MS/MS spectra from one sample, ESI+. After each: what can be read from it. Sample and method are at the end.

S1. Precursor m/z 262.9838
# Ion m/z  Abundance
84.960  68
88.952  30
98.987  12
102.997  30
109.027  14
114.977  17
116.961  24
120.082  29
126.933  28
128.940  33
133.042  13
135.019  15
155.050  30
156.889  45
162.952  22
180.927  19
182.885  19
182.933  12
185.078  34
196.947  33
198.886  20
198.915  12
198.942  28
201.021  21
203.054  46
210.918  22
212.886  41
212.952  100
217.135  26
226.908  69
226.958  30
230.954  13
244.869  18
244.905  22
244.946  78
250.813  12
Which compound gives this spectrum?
Reads as inorganic or metal-containing ion. It comes off at 402 s.

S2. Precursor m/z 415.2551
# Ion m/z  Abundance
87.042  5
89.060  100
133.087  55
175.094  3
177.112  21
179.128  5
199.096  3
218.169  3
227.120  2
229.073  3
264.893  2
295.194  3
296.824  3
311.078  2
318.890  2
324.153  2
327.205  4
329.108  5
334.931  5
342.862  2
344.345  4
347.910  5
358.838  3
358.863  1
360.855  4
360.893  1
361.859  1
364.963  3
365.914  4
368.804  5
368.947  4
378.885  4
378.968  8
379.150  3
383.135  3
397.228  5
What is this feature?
Likely Nonaethylene glycol, OCCOCCOCCOCCOCCOCCOCCOCCOCCO (C18H38O10, [M+H]+). Class: Organooxygen compounds. This scan alone may not settle the call. It comes off at 479 s.
Assigned peaks: m/z 179.128 C8H19O4+ from *CCOCCOCCOCCO | m/z 177.112 C8H17O4+ from *CCOCCOCCOCCO | m/z 89.060 C4H9O2+ from *CCOCCO
Ranked candidates for C18H38O10 [M+H]+: Nonaethylene glycol, OCCOCCOCCOCCOCCOCCOCCOCCOCCO 0.86 | something else 0.14

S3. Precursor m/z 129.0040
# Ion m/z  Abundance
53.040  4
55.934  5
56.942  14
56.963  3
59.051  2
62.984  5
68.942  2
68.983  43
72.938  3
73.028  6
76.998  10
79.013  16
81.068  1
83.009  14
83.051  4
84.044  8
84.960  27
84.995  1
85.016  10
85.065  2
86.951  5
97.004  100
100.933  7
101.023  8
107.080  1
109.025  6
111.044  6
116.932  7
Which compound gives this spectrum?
Reads as inorganic or metal-containing ion. It comes off at 401 s.

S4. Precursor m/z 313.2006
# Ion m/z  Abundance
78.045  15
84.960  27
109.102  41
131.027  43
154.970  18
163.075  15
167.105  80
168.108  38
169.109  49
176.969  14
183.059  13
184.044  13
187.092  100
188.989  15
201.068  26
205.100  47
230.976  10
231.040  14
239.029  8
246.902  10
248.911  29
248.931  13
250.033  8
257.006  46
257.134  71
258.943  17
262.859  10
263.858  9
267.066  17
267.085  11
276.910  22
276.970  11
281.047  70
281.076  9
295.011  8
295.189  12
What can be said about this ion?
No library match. No confident formula. Losses from the precursor: H2O to 295.189. It comes off at 571 s.

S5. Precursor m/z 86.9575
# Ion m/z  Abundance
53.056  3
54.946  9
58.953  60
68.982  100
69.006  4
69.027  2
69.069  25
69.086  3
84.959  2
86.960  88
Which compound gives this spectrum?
Reads as inorganic or metal-containing ion. It comes off at 381 s.

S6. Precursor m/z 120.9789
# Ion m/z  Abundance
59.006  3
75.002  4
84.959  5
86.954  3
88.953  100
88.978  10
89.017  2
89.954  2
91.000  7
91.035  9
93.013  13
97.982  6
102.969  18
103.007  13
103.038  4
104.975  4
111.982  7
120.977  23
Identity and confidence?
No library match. No confident formula. Losses from the precursor: H2O to 102.969, CH4O to 88.953. It comes off at 516 s.

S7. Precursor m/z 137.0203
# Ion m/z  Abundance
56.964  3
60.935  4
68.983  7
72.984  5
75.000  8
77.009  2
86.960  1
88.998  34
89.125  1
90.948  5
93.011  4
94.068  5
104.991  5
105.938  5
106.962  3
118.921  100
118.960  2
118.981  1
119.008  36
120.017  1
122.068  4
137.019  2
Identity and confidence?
Reads as inorganic or metal-containing ion. It comes off at 414 s.

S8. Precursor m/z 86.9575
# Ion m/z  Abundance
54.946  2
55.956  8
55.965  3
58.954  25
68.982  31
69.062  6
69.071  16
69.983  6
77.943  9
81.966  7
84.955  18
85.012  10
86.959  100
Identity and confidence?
Reads as inorganic or metal-containing ion. It comes off at 486 s.

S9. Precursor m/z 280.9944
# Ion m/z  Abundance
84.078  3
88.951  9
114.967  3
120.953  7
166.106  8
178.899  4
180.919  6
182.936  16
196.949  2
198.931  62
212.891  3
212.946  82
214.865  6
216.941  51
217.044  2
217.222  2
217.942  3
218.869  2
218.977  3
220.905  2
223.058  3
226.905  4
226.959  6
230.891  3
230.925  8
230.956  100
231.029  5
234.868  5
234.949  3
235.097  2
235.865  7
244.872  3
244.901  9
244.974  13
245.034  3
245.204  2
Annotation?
Reads as inorganic or metal-containing ion. It comes off at 413 s.

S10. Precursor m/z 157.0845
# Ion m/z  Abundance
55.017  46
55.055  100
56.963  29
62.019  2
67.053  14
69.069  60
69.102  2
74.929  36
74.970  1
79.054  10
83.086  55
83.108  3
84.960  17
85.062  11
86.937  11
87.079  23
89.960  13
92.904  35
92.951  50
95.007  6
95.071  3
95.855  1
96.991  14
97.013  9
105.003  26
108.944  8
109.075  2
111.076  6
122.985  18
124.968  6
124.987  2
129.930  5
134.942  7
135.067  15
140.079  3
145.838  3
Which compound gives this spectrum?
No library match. No confident formula. It comes off at 544 s.

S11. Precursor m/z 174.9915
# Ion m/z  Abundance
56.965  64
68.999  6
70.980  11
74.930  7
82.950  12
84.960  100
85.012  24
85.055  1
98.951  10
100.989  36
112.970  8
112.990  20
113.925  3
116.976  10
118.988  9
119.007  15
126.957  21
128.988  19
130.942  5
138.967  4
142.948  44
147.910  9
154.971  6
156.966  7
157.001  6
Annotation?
Reads as inorganic or metal-containing ion. It comes off at 410 s.

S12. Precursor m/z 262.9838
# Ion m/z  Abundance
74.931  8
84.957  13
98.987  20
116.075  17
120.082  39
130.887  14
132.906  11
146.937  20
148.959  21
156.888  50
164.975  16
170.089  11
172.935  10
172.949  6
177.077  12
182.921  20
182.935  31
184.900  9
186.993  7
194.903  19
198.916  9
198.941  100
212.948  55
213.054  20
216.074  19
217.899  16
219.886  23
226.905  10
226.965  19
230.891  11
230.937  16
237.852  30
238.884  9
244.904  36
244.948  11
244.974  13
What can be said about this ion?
Reads as inorganic or metal-containing ion. It comes off at 436 s.

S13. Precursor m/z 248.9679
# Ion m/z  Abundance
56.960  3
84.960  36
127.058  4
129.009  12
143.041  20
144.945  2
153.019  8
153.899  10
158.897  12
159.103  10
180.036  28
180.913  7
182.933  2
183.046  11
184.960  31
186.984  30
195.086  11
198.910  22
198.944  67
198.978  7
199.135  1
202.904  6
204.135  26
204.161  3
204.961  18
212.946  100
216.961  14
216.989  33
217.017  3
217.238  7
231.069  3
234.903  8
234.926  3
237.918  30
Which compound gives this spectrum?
Reads as inorganic or metal-containing ion. It comes off at 489 s.

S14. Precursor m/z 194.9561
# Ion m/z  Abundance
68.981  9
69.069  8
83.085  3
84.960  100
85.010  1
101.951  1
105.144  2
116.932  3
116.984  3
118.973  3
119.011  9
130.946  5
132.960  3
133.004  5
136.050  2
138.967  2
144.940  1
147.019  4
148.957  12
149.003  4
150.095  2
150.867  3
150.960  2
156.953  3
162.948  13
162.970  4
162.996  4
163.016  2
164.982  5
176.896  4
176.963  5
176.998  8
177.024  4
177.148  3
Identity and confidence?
Reads as inorganic or metal-containing ion. It comes off at 487 s.

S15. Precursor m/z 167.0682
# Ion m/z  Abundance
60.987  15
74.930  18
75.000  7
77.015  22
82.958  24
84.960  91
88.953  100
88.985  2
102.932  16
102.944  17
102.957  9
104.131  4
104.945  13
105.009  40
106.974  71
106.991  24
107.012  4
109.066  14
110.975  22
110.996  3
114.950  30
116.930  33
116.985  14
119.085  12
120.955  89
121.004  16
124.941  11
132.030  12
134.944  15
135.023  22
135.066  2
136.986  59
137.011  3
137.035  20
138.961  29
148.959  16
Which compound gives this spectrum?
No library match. No confident formula. Losses from the precursor: H2O + NH3 to 132.030. It comes off at 458 s.

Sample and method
Sample origin: Mus musculus
Instrument: 6545 Q-TOF LC/MS
Health: healthy
Latitude and longitude as deposited: 40.00 N, 83.02 W
Treatment: no ARDS, untreated
Extract: chloroform-methanol-water (1:3:1)
Material: bronchoalveolar lavage fluid
Study: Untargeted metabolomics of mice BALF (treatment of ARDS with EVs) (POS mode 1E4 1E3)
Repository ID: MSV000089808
